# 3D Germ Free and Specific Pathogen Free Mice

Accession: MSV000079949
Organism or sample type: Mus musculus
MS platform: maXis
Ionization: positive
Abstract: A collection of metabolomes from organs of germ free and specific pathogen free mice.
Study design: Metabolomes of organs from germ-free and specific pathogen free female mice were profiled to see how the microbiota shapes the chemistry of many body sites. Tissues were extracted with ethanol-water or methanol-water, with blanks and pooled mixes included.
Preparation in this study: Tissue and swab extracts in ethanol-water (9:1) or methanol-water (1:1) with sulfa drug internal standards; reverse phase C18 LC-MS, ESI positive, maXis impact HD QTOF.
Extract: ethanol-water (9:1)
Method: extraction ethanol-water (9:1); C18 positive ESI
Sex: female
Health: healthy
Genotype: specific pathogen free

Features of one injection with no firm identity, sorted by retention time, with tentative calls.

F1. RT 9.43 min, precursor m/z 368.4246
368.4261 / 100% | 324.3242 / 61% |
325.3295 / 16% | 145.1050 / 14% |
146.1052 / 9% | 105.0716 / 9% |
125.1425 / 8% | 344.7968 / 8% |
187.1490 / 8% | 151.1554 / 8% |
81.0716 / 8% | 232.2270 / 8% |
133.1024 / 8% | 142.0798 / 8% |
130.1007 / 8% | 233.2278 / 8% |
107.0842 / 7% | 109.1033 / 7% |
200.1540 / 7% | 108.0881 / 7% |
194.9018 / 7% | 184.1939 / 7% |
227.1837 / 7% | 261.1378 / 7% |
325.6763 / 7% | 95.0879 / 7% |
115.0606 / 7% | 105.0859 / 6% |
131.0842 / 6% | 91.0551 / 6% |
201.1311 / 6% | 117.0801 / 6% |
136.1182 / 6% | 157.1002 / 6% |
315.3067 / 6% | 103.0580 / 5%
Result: Ion formula probably C25H54N+.

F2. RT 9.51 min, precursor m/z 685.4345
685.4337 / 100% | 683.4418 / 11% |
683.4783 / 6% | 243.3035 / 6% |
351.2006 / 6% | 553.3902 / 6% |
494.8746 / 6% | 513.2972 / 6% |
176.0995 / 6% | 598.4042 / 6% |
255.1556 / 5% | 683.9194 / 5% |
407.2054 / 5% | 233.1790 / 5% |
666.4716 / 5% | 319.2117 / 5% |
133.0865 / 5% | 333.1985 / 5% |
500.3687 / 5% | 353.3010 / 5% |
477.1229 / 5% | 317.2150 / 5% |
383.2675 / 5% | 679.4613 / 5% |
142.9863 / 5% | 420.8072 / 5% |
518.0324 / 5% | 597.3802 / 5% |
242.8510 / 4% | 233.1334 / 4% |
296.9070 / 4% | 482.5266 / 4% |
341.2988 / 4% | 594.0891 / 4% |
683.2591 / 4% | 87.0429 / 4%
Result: The ion is C42H63NaO4P+. Another ion of the same compound would help confirm this.

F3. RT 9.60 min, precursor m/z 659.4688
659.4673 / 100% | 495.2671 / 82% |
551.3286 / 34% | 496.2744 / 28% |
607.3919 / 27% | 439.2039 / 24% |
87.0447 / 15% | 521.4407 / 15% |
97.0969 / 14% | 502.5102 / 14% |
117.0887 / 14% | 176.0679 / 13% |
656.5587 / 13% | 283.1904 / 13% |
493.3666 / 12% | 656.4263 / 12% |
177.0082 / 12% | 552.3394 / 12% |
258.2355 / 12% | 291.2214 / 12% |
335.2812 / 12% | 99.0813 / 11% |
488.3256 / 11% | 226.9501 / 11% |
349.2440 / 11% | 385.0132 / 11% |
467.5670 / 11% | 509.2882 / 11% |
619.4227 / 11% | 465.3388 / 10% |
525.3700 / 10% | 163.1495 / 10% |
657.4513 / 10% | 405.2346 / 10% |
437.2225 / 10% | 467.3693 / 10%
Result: Ion formula probably C34H68NaO10+. Another ion of the same compound would help confirm this. Much of the strong signal is not assigned to this ion.

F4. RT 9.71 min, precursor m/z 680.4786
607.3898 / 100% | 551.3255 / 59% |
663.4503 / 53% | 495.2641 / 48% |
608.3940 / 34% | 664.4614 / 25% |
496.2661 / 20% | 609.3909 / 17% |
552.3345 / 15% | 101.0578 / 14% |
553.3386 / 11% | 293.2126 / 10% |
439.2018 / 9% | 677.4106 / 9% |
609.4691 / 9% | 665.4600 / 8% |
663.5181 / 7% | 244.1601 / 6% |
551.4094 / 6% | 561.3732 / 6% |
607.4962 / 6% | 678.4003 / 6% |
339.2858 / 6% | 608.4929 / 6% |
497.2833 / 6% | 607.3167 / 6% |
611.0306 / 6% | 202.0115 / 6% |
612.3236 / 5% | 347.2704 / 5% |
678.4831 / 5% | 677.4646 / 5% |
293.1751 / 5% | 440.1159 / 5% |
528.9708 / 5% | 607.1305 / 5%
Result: Assigned ions: 663.4503 C42H64O4P+, 607.3898 C38H56O4P+, 551.3255 C34H48O4P+, 495.2641 C30H40O4P+. [M+NH4]+ of C42H63O4P, probably Tris(2,4-di-tert-butylphenyl)phosphate, CC(C)(C)c1ccc(OP(=O)(Oc2ccc(C(C)(C)C)cc2C(C)(C)C)Oc2ccc(C(C)(C)C)cc2C(C)(C)C)c(C(C)(C)C)c1. Likely class: Organic phosphoric acids and derivatives. (p = 0.82).
Ranked candidates for C42H63O4P [M+NH4]+: Tris(2,4-di-tert-butylphenyl)phosphate, CC(C)(C)c1ccc(OP(=O)(Oc2ccc(C(C)(C)C)cc2C(C)(C)C)Oc2ccc(C(C)(C)C)cc2C(C)(C)C)c(C(C)(C)C)c1: 0.82 | something else: 0.18

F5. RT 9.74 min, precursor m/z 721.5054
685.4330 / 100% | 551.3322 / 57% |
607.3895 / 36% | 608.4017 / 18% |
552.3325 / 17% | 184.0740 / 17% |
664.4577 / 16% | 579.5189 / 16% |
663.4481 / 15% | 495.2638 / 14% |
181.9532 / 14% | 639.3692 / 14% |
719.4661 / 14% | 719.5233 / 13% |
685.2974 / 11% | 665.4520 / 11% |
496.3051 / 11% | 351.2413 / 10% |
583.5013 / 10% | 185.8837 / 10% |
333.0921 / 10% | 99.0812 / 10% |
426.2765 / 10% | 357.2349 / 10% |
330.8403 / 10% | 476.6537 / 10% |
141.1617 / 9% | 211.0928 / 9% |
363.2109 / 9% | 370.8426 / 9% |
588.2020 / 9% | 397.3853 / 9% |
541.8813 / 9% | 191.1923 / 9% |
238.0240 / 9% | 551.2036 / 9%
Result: Ion formula probably C44H70N2O4P+. Another ion of the same compound would help confirm this.

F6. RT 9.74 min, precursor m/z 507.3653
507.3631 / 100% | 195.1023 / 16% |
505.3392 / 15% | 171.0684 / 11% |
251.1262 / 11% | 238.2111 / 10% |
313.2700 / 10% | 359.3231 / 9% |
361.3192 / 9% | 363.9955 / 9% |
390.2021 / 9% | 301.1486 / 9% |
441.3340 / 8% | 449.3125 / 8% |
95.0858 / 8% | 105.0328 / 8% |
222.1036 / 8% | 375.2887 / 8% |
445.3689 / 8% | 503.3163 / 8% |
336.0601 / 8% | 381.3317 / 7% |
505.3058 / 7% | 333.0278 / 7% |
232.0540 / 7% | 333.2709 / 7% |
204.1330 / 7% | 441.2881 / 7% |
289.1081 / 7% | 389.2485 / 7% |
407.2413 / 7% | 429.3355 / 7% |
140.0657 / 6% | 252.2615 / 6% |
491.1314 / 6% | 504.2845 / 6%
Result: Ion formula probably C28H52NaO6+. The call may need more than this one scan.

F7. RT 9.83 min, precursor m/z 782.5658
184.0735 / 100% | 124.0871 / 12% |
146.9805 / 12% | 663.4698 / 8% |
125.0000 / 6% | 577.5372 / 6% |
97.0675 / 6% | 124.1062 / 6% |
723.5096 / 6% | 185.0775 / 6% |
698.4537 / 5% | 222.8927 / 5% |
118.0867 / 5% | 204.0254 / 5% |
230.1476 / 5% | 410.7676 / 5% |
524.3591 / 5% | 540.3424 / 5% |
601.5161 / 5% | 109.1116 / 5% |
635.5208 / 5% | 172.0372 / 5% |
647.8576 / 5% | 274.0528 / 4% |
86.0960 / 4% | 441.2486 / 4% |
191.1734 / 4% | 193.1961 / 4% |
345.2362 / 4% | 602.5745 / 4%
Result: Assigned ions: 184.0735 C5H15NO4P+, 125.0000 C2H6O4P+. C44H81NO8P+; most likely C44H80NO8P as [M+H]+. No structure assigned. Likely class: Glycerophospholipids. (p = 0.88)

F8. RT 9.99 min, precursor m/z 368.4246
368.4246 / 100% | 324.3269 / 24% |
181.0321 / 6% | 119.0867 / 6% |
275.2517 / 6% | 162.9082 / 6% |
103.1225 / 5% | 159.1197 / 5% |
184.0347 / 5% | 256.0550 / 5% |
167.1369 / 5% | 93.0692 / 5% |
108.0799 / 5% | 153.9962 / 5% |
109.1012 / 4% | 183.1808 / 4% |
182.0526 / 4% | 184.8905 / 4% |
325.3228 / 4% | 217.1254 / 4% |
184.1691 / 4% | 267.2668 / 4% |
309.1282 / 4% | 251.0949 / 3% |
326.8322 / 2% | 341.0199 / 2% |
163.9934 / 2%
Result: Ion formula probably C25H54N+.

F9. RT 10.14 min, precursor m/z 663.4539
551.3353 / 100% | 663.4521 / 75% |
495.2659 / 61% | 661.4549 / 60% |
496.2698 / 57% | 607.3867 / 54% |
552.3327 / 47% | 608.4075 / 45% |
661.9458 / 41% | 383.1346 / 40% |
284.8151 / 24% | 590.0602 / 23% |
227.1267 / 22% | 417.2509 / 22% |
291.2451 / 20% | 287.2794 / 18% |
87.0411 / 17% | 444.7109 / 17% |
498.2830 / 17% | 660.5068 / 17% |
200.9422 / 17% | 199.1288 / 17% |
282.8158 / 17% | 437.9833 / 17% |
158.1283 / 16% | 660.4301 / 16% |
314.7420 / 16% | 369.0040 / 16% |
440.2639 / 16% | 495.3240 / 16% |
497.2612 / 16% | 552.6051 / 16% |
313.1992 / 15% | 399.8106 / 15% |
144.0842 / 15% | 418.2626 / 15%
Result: Ion formula probably C42H64O4P+. Much of the strong signal is not assigned to this ion.

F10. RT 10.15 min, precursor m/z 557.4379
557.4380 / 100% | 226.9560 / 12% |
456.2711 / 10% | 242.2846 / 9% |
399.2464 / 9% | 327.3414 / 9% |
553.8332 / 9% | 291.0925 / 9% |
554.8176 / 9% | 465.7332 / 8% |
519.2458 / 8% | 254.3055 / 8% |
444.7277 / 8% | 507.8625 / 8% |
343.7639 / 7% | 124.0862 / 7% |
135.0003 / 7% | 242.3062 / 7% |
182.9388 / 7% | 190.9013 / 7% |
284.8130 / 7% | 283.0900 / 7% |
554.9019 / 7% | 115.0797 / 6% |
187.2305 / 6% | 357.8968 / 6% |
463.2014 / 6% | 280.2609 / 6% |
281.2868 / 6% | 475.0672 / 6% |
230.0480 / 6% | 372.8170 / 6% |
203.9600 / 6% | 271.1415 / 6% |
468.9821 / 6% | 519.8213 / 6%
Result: Ion formula probably C30H62NaO7+. Another ion of the same compound would help confirm this.

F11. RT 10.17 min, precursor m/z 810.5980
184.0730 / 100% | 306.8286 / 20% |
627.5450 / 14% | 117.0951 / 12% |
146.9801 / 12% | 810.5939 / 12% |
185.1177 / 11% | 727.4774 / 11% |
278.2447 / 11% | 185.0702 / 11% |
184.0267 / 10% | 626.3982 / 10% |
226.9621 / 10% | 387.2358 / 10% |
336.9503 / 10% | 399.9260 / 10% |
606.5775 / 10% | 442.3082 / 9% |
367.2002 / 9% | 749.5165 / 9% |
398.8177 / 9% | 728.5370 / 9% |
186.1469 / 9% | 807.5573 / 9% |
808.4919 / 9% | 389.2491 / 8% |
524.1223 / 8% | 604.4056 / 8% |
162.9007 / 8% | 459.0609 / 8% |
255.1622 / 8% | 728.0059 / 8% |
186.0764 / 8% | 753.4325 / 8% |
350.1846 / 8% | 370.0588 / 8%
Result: Fragment formulas: 627.5450 C38H76O4P+, 184.0730 C5H15NO4P+. Probably PC 38:4, C46H84NO8P, as [M+H]+. (p = 0.74)

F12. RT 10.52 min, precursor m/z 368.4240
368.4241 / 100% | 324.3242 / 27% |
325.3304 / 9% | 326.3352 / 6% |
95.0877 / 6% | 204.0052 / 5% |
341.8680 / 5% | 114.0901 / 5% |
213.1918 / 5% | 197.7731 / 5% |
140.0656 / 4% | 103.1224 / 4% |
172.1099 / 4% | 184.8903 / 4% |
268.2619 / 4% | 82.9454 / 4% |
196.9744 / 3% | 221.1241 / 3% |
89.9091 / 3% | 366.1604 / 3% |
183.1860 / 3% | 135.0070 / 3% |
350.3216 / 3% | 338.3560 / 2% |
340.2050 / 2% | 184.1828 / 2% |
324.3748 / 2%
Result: Ion formula probably C25H54N+. A better scan would help confirm this.

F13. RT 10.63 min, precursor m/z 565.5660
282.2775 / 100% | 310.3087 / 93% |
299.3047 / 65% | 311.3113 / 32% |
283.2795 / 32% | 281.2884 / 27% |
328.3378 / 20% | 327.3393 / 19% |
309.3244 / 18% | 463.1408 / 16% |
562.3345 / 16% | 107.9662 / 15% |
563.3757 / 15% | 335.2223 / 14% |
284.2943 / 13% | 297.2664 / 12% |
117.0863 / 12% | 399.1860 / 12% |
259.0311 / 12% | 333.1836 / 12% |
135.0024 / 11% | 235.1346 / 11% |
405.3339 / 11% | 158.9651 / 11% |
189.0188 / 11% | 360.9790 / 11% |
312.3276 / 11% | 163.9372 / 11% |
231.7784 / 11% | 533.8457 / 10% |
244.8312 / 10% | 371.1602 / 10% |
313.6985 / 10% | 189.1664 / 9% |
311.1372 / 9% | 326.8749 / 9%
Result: Ion formula probably C36H73N2O2+.

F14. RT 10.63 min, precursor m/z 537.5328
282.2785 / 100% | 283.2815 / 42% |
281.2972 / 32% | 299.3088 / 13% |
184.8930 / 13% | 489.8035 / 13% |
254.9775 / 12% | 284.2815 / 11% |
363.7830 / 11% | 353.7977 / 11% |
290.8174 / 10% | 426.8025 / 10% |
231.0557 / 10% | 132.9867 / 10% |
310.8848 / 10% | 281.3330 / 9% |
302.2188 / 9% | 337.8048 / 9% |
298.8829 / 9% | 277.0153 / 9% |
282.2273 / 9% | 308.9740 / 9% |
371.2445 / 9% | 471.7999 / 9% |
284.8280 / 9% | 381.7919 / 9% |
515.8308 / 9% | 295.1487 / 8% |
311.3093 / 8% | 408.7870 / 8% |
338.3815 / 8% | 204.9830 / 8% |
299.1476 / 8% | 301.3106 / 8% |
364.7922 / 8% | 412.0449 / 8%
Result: Ion formula probably C34H69N2O2+.

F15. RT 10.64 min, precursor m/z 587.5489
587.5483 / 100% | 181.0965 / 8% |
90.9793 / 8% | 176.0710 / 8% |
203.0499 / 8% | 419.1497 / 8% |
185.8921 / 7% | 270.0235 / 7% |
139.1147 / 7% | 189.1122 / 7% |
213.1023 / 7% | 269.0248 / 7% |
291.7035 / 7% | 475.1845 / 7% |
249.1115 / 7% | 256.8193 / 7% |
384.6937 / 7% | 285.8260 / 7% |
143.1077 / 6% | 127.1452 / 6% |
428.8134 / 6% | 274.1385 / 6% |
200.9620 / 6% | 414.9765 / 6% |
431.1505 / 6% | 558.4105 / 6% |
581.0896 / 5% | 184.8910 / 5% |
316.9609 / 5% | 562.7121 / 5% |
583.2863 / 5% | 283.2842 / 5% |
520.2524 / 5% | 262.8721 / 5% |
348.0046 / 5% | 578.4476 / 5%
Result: Ion formula probably C36H72N2NaO2+. Another ion of the same compound would help confirm this.

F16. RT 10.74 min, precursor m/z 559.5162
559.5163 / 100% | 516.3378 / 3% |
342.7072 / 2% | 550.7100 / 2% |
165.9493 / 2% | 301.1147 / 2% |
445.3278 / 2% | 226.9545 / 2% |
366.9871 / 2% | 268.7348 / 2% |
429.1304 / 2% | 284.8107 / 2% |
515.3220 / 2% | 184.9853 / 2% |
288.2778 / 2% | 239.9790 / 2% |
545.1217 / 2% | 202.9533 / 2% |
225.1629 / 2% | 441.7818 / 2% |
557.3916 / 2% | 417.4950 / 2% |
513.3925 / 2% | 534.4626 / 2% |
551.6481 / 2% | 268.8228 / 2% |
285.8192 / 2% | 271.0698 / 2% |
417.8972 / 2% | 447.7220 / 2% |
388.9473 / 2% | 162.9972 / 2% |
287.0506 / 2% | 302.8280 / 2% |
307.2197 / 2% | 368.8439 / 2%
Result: Ion formula probably C34H68N2NaO2+. Another ion of the same compound would help confirm this.
